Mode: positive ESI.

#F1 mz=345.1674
177.088 2
191.068 1 C11H11O3+ loss of C9H14O2
253.158 2 C18H21O+ loss of C2H4O4
257.151 2
267.136 2 C18H19O2+ loss of C2H6O3
271.167 2 C18H23O2+ loss of C2H2O3
281.151 2 C19H21O2+ loss of CH2O2 + H2O
285.148 3
285.181 2
287.124 4
299.162 5 C19H23O3+ loss of CH2O2
299.198 2
309.146 2 C20H21O3+ loss of 2 H2O
309.182 2
317.171 2
327.156 7
327.192 4
345.166 100 C20H25O5+ (precursor)
Annotation: Ion formula C20H25O5+; adduct and structure open. Estimated probability 0.99. Retention 407 s.

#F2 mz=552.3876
156.101 11 C8H14NO2+
186.111 9 C9H16NO3+
236.163 19 C14H22NO2+
264.194 10 C16H26NO2+
282.205 15 C16H28NO3+
292.189 17 C17H26NO3+
310.199 91 C17H28NO4+
478.350 13 C28H48NO5+ loss of C3H6O2
516.365 13 C31H50NO5+ loss of 2 H2O
534.375 79 C31H52NO6+ loss of H2O
552.387 100 C31H54NO7+ (precursor)
Annotation: Best ion formula, uncertain: C31H54NO7+. Estimated probability 0.84. Retention 463 s.

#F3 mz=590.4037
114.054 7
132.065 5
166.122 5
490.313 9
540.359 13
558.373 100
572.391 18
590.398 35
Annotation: Ion C34H56NO7+, likely [M+H]+ of C34H55NO7; structure open. Much of the strong signal is not assigned to this ion. Retention 416 s.

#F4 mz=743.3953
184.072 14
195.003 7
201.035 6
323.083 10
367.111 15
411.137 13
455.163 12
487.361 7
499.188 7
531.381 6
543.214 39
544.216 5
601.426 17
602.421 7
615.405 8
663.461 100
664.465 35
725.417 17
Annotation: Best ion formula, uncertain: C39H60NaO12+. Retention 599 s.

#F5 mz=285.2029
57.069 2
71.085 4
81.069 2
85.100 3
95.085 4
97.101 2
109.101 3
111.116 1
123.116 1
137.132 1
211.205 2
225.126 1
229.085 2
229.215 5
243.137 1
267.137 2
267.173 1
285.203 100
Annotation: By mass alone: 85.100 C6H13+, 81.069 C6H9+, 71.085 C5H11+, 57.069 C4H9+. Retention 506 s.

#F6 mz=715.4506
196.169 3
661.410 2
679.428 6 C40H59N2O7+ loss of 2 H2O
697.437 29 C40H61N2O8+ loss of H2O
698.444 3
715.449 100 C40H63N2O9+ (precursor)
Annotation: Best ion formula, uncertain: C40H63N2O9+. Estimated probability 0.68. Retention 463 s.

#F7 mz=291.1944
249.184 100 C16H25O2+ loss of C2H2O
250.187 13
291.194 62 C18H27O3+ (precursor)
Annotation: Likely Octinoxate, CCCCC(CC)COC(=O)C=Cc1ccc(OC)cc1 (C18H26O3, [M+H]+). This scan alone may not settle the call. Estimated probability 0.83. Retention 548 s.
Chance of each structure for C18H26O3 [M+H]+: Octinoxate, CCCCC(CC)COC(=O)C=Cc1ccc(OC)cc1: 0.83; COc1cc(C)c(OC(C)=O)c2c1C(C)CCC2C(C)C: 0.04; something else: 0.13

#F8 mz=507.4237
57.069 51 C4H9+
59.049 12 C3H7O+
69.069 17 C5H9+
71.085 100 C5H11+
83.085 13 C6H11+
85.100 92 C6H13+
89.059 43
97.100 18 C7H13+
99.116 12 C7H15+
103.074 20 C5H11O2+
111.116 27 C8H15+
125.131 14 C9H17+
133.085 16
147.101 12 C7H15O3+
176.991 22
195.002 51
313.271 35
415.219 8
Annotation: Ion C28H59O7+, likely [M+H]+ of C28H58O7; structure open. Likely class: Organooxygen compounds. Estimated probability 0.79. Retention 645 s.
Chance of each structure for C28H58O7 [M+H]+: CCCCCCCCCCCCCOCC(C)OCC(C)OCC(C)OCCOCCOCCO: 0.19; CCCCCCCCCCCCOCC(C)OCC(C)OCC(C)OCC(C)OCCOCCO: 0.16; CCCCCCCCCCCCCCOCC(C)OCC(C)OCCOCCOCCOCCO: 0.04; something else: 0.61

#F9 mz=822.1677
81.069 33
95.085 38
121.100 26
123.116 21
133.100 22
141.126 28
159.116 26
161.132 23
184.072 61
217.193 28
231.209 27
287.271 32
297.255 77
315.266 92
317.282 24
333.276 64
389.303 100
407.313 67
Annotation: By mass alone: 161.132 C12H17+, 159.116 C12H15+, 141.126 C9H17O+, 133.100 C10H13+, 123.116 C9H15+, 121.100 C9H13+, 95.085 C7H11+, 81.069 C6H9+. Retention 540 s.

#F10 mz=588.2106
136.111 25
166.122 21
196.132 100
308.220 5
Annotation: Formula candidates: C22H38NO17+ 0.59. Under C22H38NO17+: peaks explained: 308.220 C18H30NO3+, 196.132 C11H18NO2+, 166.122 C10H16NO+, 136.111 C9H14N+. Retention 395 s.

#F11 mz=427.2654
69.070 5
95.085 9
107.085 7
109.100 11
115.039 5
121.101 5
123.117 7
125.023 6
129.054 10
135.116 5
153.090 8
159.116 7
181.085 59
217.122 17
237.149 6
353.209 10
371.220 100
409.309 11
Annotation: By mass alone: 159.116 C12H15+, 153.090 C9H13O2+, 135.116 C10H15+, 129.054 C6H9O3+, 115.039 C5H7O3+, 107.085 C8H11+, 95.085 C7H11+, 69.070 C5H9+. Retention 616 s.

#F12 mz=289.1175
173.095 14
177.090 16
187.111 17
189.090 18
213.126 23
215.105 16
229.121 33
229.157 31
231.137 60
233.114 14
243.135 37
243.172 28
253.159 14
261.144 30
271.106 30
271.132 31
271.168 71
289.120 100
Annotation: Ion formula C15H17N2O4+; adduct and structure open. This scan alone may not settle the call. Retention 397 s.

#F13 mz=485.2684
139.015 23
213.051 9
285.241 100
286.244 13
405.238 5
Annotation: Formula candidates: C22H46O7PS+ 0.50. Retention 518 s.

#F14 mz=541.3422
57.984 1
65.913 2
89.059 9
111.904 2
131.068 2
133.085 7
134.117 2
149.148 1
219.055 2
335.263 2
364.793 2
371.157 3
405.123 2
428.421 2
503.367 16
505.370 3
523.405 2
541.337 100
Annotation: By mass alone: 134.117 C6H16NO2+, 133.085 C6H13O3+, 89.059 C4H9O2+. Retention 686 s.

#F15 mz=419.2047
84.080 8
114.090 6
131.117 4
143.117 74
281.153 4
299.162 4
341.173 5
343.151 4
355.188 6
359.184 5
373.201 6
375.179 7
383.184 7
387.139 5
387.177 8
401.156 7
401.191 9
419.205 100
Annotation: Neutral losses: CH4O to 387.177. By mass alone: 143.117 C7H15N2O+, 131.117 C6H15N2O+, 114.090 C6H12NO+, 84.080 C5H10N+. Retention 408 s.

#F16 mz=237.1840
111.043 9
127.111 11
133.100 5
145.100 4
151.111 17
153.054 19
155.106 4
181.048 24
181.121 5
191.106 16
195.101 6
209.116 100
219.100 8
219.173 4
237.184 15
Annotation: Ion C15H25O2+, likely [M+H]+ of C15H24O2; structure open. Retention 482 s.

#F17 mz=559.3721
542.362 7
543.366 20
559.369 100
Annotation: Best ion formula, uncertain: C32H51N2O6+. This scan alone may not settle the call. Retention 405 s.

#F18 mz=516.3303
131.085 2 C10H11+
184.073 2
248.127 2 C14H18NO3+
248.163 4 C15H22NO2+
266.174 18 C15H24NO3+
324.159 3
382.198 3
412.157 3
416.276 3 C25H38NO4+ loss of C5H8O2
440.315 2
466.142 10
472.235 2
480.308 2 C30H42NO4+ loss of 2 H2O
484.307 4
498.238 3
498.318 34 C30H44NO5+ loss of H2O
516.327 100 C30H46NO6+ (precursor)
Annotation: Best ion formula, uncertain: C30H46NO6+. Estimated probability 0.78. Retention 390 s.

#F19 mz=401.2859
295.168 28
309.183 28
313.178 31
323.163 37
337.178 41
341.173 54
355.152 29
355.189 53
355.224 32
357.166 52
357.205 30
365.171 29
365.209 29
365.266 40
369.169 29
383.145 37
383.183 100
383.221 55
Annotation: No annotation. Retention 390 s.

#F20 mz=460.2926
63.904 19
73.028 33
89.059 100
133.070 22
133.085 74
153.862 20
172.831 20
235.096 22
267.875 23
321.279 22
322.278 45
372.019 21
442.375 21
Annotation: Best ion formula, uncertain: C20H46NO8S+. This ion alone may not settle the call. Retention 658 s.

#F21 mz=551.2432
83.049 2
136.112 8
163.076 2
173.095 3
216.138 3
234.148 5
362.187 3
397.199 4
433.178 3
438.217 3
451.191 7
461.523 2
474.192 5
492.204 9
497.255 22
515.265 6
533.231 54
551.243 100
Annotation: Neutral losses: H2O to 533.231, HCl to 515.265. By mass alone: 136.112 C9H14N+. Retention 385 s.

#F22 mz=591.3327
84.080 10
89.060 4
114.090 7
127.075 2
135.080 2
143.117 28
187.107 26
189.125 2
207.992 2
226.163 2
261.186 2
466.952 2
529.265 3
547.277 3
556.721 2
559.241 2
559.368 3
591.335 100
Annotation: By mass alone: 143.117 C7H15N2O+, 114.090 C6H12NO+, 84.080 C5H10N+. Retention 418 s.

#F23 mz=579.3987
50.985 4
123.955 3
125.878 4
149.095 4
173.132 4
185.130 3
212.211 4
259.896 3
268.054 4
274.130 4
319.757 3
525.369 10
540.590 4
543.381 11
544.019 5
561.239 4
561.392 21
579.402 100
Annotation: By mass alone: 173.132 C13H17+, 149.095 C10H13O+. Retention 431 s.

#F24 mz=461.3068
95.085 4 C7H11+
109.100 3 C8H13+
121.100 3 C9H13+
123.116 2 C9H15+
135.115 2 C10H15+
137.131 2 C10H17+
145.100 2 C11H13+
147.115 2 C11H15+
149.095 2 C10H13O+
157.098 2
172.096 4
189.122 13
320.257 4
333.201 3
377.171 2
429.181 3
443.201 2
461.306 100 C22H46NaO8+ (precursor)
Annotation: Ion C22H46NaO8+, likely [M+Na]+ of C22H46O8; structure open. This ion alone may not settle the call. Estimated probability 0.92. Retention 517 s.

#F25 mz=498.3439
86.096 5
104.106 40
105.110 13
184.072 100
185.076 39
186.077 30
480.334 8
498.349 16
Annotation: Best ion formula, uncertain: C24H51NO7P+. What was isolated is the M+2 isotope of that ion. Estimated probability 0.65. Retention 558 s.

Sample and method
Source given for the study: environmental samples
Instrument: LTQ Orbitrap Elite
Material: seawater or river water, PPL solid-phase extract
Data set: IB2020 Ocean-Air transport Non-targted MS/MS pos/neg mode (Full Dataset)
